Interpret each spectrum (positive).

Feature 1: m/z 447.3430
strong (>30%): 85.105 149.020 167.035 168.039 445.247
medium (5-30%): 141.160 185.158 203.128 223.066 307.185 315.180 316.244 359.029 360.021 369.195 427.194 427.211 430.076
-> [M+H]+ of C28H46O4; a weak lead is CC(CC(=O)OCC(C)(C)C)C1CCC2C3C(O)CC4CC(=O)CCC4(C)C3CCC12C or something close to it. Some main peaks are unassigned, so the spectrum may be mixed. Retention 9.2 min.

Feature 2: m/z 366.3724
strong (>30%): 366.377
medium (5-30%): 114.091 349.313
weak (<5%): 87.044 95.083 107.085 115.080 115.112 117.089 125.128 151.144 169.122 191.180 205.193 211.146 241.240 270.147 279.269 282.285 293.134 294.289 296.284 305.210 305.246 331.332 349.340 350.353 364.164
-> Low-mass fragments fit 107.085 C8H11+, 87.044 C4H7O2+. No formula scored well. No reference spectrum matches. Retention 9.0 min.

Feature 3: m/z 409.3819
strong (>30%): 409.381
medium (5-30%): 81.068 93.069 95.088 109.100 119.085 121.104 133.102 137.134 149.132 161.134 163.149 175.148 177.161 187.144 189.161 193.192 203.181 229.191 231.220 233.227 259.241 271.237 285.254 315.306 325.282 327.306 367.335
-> Precursor loses C3H6 to 367.335. Tentative composition C30H49+. Retention 9.3 min.

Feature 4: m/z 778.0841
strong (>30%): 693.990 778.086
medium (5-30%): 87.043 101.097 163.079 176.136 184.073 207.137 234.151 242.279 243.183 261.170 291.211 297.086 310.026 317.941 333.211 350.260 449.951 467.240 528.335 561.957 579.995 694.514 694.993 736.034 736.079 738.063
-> Precursor loses C3H6 to 736.034. Low-mass fragments fit 101.097 C6H13O+, 87.043 C4H7O2+. No formula scored well. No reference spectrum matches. Retention 9.0 min.

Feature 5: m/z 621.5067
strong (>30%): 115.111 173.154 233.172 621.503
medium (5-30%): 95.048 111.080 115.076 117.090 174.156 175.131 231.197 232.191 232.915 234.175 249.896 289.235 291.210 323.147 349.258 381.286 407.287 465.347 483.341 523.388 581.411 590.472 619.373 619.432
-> Low-mass fragments fit 115.076 C6H11O2+. No formula scored well. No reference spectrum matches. Retention 8.9 min.

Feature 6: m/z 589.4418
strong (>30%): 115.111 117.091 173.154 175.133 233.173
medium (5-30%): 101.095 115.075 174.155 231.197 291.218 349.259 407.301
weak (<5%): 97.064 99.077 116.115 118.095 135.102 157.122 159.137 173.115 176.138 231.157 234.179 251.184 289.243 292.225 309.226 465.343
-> Tentative formulas, best first: C31H61N2O8+ (81% of fragment height). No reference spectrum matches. Retention 8.9 min.

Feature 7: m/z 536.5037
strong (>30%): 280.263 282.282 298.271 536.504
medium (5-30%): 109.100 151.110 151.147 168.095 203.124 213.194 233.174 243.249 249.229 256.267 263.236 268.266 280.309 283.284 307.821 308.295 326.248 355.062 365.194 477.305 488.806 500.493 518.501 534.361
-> Tentative composition C34H66NO3+. Retention 9.0 min.

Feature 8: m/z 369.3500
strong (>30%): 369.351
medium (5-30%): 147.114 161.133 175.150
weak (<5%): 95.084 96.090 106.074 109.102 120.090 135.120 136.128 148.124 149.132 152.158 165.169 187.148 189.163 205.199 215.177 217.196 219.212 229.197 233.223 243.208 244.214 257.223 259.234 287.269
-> Ion formula C27H45+; adduct and structure open. Retention 9.6 min.

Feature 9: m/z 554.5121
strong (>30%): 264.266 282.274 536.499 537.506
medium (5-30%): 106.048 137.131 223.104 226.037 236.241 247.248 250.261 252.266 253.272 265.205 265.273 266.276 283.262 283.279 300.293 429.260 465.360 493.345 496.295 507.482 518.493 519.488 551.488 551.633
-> Precursor loses H2O to 536.499, 2 H2O to 518.493. Likely the lipid Cer 34:1;O3 (C34H67NO4, [M+H]+). Confidence 0.75. Retention 9.6 min.

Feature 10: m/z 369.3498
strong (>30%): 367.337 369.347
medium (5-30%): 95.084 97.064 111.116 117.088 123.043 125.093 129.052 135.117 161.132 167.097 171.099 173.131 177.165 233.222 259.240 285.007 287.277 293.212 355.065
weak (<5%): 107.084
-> Low-mass fragments fit 161.132 C12H17+, 135.117 C10H15+, 111.116 C8H15+. No formula scored well. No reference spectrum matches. Retention 9.2 min.

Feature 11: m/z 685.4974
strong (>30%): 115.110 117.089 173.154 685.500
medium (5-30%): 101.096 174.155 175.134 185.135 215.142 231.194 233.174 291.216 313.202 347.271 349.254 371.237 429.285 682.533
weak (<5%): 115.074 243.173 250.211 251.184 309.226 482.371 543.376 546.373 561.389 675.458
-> No formula scored well. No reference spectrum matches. Retention 9.5 min.

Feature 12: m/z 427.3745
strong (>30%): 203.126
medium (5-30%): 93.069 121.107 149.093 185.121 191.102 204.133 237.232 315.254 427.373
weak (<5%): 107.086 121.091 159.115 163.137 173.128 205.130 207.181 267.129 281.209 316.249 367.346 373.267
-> Ion C26H51O4+, likely [M+H]+ of C26H50O4; structure open. A better scan would help confirm this. Confidence 0.80. Retention 9.2 min.
Possible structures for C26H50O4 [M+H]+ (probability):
- Dioctyl sebacate, CCCCCCCCOC(=O)CCCCCCCCC(=O)OCCCCCCCC, p=23%
- not listed, p=77%

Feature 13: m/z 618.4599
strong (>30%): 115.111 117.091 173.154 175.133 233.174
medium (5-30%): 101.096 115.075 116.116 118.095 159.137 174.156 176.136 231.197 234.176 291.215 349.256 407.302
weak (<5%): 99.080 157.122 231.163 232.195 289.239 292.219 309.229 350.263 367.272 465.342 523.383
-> Tentative formulas, best first: C33H64NO9+ (83% of fragment height). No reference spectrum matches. Retention 9.0 min.

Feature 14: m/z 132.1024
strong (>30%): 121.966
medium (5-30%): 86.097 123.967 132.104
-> Precursor loses CH2O2 to 86.097. Ion C6H14NO2+, likely [M+H]+ of C6H13NO2; structure open. Some main peaks are unassigned, so the spectrum may be mixed. Retention 8.8 min.

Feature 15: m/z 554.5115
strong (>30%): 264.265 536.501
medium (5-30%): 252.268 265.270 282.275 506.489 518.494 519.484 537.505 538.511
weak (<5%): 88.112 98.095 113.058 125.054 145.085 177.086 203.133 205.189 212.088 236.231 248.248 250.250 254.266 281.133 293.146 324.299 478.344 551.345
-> Precursor loses H2O to 536.501, 2 H2O to 518.494. Likely the lipid Cer 34:1;O3 (C34H67NO4, [M+H]+). A better scan would help confirm this. Confidence 0.70. Retention 9.6 min.

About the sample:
Source: Homo sapiens
Mass spectrometer: maXis
Preparation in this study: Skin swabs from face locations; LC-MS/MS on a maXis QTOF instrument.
Time: day 14, 84 hours after use
Material: facial skin swab
Treatment: Colgate facial cleanser
Dataset: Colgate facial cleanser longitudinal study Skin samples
